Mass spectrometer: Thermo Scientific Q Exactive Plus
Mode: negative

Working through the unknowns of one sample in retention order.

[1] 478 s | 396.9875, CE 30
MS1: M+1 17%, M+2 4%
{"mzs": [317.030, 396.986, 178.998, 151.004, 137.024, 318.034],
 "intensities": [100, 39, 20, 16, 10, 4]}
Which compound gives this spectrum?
[M-H]- of C15H10O11S; a weak lead is O=c1c(O)c(-c2cc(O)c(O)c(OS(=O)(=O)O)c2)oc2cc(O)cc(O)c12 or something close to it.
Structure candidates for C15H10O11S [M-H]-, most likely first: O=c1c(O)c(-c2cc(O)c(O)c(OS(=O)(=O)O)c2)oc2cc(O)cc(O)c12, p=0.36; O=c1c(OS(=O)(=O)O)c(-c2cc(O)c(O)c(O)c2)oc2cc(O)cc(O)c12, p=0.05; other, p=0.59
Peaks: 137.024 = C7H5O3-; 317.030 = C15H9O8- loss of SO3; 396.986 = precursor

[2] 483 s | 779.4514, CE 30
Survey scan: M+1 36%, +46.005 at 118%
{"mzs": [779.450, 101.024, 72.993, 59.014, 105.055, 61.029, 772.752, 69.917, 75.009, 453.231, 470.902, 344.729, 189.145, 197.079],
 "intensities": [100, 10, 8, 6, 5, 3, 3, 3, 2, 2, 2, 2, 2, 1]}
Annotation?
No confident match or formula.

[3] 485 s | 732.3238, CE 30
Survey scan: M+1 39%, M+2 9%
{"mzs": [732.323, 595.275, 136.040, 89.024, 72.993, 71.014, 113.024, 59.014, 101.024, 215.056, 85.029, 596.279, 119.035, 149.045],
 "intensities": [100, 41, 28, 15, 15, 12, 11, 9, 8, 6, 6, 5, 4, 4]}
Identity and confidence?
Ranked ion formulas (unconfirmed): C37H50NO14- (score 0.64, explains 93%). If right, neutral C37H51NO14, [M-H]-. If C37H50NO14-: peaks explained: 595.275 C30H43O12-, 215.056 C9H11O6-, 149.045 C5H9O5-, 136.040 C7H6NO2-, 119.035 C4H7O4-, 113.024 C5H5O3-, 101.024 C4H5O3-, 89.024 C3H5O3-, 85.029 C4H5O2-, 72.993 C2HO3-, 71.014 C3H3O2-, 59.014 C2H3O2-.

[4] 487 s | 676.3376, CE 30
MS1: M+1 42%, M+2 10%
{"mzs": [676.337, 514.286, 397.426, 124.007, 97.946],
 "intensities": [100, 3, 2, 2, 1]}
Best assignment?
[M-H]- of C32H55NO12S; a weak lead is CC(CCC(=O)NCCS(=O)(=O)O)C1CCC2C3C(O)CC4CC(OC5OC(CO)C(O)C(O)C5O)CCC4(C)C3CC(O)C12C or something close to it.
Structure candidates for C32H55NO12S [M-H]-, most likely first: CC(CCC(=O)NCCS(=O)(=O)O)C1CCC2C3C(O)CC4CC(OC5OC(CO)C(O)C(O)C5O)CCC4(C)C3CC(O)C12C, p=0.42; CC(CCC(=O)NCCS(=O)(=O)O)C1CCC2(O)C3C(O)CC4CC(OC5OC(CO)C(O)C(O)C5O)CCC4(C)C3CCC12C (in silico), p=0.03; other, p=0.55
Peaks: 124.007 = C2H6NO3S-; 514.286 = C22H44NO12-; 676.337 = precursor

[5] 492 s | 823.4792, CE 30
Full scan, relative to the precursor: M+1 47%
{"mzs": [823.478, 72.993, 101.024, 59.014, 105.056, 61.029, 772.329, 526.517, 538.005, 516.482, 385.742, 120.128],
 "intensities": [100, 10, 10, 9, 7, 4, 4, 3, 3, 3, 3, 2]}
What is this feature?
No confident match or formula.

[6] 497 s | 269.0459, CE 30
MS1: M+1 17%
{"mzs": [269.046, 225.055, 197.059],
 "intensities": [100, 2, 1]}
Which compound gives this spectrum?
C15H9O5-; most likely C15H10O5 as [M-H]-. No structure assigned. This scan alone may not settle the call.
Structure candidates for C15H10O5 [M-H]-, most likely first: O=c1c(-c2ccc(O)cc2)coc2c(O)c(O)ccc12, p=0.41; Islandicin, Cc1cc(O)c2c(c1O)C(=O)c1cccc(O)c1C2=O, p=0.09; Emodin, Cc1cc(O)c2c(c1)C(=O)c1cc(O)cc(O)c1C2=O, p=0.06; other, p=0.44
Peaks: 225.055 = C14H9O3- loss of CO2; 269.046 = precursor

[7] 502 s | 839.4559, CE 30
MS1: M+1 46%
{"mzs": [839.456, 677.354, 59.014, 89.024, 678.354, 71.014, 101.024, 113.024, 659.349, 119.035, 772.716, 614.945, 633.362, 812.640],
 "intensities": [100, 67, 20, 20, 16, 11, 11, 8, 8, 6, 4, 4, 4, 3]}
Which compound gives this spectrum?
Unknown.

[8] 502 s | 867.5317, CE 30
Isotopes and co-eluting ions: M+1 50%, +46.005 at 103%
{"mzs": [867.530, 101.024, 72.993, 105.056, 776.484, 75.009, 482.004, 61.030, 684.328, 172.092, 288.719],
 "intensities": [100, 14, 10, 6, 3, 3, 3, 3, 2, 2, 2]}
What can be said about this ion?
No confident match or formula.

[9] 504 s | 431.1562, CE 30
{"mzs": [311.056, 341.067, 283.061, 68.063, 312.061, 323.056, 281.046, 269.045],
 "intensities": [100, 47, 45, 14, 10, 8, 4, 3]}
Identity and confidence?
Tentative composition C19H27O11-. Another ion of the same compound would help confirm this. Some main peaks are unassigned, so the spectrum may be mixed. The spectrum may be mixed.

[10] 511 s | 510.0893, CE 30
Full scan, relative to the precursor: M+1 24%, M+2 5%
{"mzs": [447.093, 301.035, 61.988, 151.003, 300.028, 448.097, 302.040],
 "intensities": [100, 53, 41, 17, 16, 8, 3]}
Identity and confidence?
Tentative composition C21H20NO14-.
Peaks: 300.028 = C15H8O7-•; 301.035 = C15H9O7-

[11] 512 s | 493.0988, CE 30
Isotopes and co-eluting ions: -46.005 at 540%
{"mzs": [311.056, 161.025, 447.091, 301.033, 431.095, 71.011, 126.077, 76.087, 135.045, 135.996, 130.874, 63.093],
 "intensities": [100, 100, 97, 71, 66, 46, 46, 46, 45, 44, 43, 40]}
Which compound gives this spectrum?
Tentative composition C22H21O13-.

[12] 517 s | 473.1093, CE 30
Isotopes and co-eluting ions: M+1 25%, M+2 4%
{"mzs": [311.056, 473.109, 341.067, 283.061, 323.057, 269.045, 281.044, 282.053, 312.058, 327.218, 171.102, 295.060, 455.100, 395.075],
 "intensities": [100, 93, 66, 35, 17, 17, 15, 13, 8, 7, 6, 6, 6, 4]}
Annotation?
[M-H]- of C23H22O11; probably Vitexin 2''-acetate, CC(=O)OC1C(c2c(O)cc(O)c3c(=O)cc(-c4ccc(O)cc4)oc23)OC(CO)C(O)C1O or a near isomer. Likely class: Flavonoids.
Peaks: 269.045 = C15H9O5-; 281.044 = C16H9O5-; 282.053 = C16H10O5-•; 283.061 = C16H11O5-; 295.060 = C17H11O5-; 311.056 = C17H11O6-; 323.057 = C18H11O6-; 341.067 = C18H13O7-; 473.109 = precursor

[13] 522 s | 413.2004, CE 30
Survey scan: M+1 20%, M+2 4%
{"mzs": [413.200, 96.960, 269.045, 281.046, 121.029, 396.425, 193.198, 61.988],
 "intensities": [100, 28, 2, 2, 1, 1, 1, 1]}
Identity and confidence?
Ranked ion formulas (unconfirmed): C21H33O6S- (score 0.66, explains 49%). If right, neutral C21H34O6S, [M-H]-. If C21H33O6S-: main product ions: 121.029 C7H5O2-, 96.960 HO4S-.

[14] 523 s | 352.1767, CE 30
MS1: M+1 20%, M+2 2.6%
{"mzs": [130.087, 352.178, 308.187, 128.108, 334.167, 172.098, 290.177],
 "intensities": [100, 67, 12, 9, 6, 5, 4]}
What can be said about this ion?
[M-H]- of C18H27NO6; a weak lead is CCC(C)C(NC(=O)CC1CCC(=O)C1CC=CCC(=O)O)C(=O)O or something close to it. Likely class: Carboxylic acids and derivatives.
Structure candidates for C18H27NO6 [M-H]-, most likely first: CCC(C)C(NC(=O)CC1CCC(=O)C1CC=CCC(=O)O)C(=O)O, p=0.37; other, p=0.63
Peaks: 128.108 = C7H14NO-; 130.087 = C6H12NO2-; 172.098 = C8H14NO3-; 290.177 = C17H24NO3- loss of CH2O3; 308.187 = C17H26NO4- loss of CO2; 352.178 = precursor

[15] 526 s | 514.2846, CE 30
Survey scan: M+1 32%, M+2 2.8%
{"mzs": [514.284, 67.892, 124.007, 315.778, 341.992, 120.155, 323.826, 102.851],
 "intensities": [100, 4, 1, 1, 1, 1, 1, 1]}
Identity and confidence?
Tentative composition C26H44NO7S-. This scan alone may not settle the call.

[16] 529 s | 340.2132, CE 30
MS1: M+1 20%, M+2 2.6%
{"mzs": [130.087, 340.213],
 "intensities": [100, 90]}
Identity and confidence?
C18H30NO5-; most likely C18H31NO5 as [M-H]-. No structure assigned.
Peaks: 130.087 = C6H12NO2-; 340.213 = precursor

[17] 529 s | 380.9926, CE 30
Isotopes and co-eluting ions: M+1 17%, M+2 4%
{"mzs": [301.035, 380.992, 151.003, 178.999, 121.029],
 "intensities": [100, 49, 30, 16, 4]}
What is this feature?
[M-H]- of C15H10O10S; a weak lead is quercetin 3'-sulfate, O=c1c(O)c(-c2ccc(O)c(OS(=O)(=O)O)c2)oc2cc(O)cc(O)c12 or something close to it. Likely class: Flavonoids.
Structure candidates for C15H10O10S [M-H]-, most likely first: Quercetin 3-O-sulfate, O=c1c(OS(=O)(=O)O)c(-c2ccc(O)c(O)c2)oc2cc(O)cc(O)c12, p=0.30; quercetin 3'-sulfate, O=c1c(O)c(-c2ccc(O)c(OS(=O)(=O)O)c2)oc2cc(O)cc(O)c12, p=0.19; O=c1c(O)c(-c2ccc(OS(=O)(=O)O)c(O)c2)oc2cc(O)cc(O)c12, p=0.11; other, p=0.40
Peaks: 301.035 = C15H9O7- loss of SO3; 380.992 = precursor

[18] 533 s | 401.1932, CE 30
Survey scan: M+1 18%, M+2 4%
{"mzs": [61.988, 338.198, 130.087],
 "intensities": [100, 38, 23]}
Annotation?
Tentative composition C18H29N2O8-.
Peaks: 130.087 = C6H12NO2-

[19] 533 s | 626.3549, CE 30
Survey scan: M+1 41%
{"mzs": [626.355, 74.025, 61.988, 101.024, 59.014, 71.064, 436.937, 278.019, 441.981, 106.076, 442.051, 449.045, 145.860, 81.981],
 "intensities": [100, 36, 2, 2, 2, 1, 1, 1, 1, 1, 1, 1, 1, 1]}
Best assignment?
Ranked ion formulas (unconfirmed): C32H52NO11- (score 0.86, explains 45%). If right, neutral C32H53NO11, [M-H]-. If C32H52NO11-: assigned ions: 101.024 C4H5O3-, 74.025 C2H4NO2-, 59.014 C2H3O2-.

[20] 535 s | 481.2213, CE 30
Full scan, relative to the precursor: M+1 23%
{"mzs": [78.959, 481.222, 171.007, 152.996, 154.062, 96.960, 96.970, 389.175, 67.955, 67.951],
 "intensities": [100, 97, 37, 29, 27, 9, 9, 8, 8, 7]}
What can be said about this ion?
C21H38O10P-; most likely C21H39O10P as [M-H]-. No structure assigned. Likely class: Glycerophospholipids.
Peaks: 78.959 = O3P-; 96.970 = H2O4P-; 152.996 = C3H6O5P-; 171.007 = C3H8O6P-; 481.222 = precursor

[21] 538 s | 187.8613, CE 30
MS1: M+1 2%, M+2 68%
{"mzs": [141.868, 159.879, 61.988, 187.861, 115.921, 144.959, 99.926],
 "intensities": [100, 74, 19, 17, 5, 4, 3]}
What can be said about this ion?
Likely inorganic or metal-containing ion.

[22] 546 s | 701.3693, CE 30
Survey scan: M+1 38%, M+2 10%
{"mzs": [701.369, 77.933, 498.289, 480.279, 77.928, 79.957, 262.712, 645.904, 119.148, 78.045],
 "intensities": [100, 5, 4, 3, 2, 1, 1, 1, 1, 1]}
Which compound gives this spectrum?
Tentative composition C34H57N2O11S-.

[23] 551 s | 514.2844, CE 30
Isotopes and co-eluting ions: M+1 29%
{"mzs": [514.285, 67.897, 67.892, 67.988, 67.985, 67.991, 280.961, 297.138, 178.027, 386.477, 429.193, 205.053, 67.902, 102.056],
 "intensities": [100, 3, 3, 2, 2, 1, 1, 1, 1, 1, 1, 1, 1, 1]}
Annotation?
Tentative composition C26H44NO7S-. This scan alone may not settle the call.

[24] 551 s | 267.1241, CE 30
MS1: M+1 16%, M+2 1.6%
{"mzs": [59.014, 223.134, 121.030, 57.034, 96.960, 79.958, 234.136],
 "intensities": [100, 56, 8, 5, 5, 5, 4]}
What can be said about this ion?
C14H19O5-; most likely C14H20O5 as [M-H]-. No structure assigned. This scan alone may not settle the call.
Peaks: 57.034 = C3H5O-; 59.014 = C2H3O2-; 121.030 = C7H5O2-; 223.134 = C13H19O3- loss of CO2

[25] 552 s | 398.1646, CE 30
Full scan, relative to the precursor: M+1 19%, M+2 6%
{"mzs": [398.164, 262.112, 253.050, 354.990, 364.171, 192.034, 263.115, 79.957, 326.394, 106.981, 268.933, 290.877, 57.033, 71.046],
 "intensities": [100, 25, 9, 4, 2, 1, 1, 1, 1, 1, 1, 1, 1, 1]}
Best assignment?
Ranked ion formulas (unconfirmed): C19H28NO6S- (score 0.38, explains 40%).

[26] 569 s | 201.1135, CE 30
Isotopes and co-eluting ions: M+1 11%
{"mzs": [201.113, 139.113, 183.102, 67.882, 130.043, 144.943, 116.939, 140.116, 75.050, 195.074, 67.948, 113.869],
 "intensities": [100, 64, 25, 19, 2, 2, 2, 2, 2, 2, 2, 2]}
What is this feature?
C10H17O4-; most likely C10H18O4 as [M-H]-. No structure assigned. Likely class: Fatty Acyls. This scan alone may not settle the call.
Peaks: 139.113 = C9H15O- loss of CH2O3; 183.102 = C10H15O3- loss of H2O; 201.113 = precursor

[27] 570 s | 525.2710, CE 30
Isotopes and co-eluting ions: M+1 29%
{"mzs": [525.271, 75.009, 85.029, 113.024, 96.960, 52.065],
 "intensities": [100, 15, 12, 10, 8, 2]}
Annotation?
Tentative composition C27H41O10-.
Peaks: 75.009 = C2H3O3-; 85.029 = C4H5O2-; 113.024 = C5H5O3-; 525.271 = precursor

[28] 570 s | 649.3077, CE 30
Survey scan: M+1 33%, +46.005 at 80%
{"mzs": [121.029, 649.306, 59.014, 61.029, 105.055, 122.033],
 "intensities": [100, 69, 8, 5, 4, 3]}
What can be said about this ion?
Ranked ion formulas (unconfirmed): C43H41N2O4- (score 0.17, explains 80%).

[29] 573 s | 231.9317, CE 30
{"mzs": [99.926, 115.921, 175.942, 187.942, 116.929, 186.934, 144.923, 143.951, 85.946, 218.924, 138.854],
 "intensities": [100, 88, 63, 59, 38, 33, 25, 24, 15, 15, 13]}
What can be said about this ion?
Likely inorganic or metal-containing ion.
